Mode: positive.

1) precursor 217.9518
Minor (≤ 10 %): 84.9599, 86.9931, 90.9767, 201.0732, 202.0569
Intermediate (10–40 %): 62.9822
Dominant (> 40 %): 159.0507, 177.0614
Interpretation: Likely inorganic or metal-containing ion. A better scan would help confirm this. Confidence 0.78. Retention 0.6 min.

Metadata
Sample origin: Rattus norvegicus
Mass spectrometer: Q Exactive
Sex: female
Study: Nicotine Feeding Response Metabolomics
Repository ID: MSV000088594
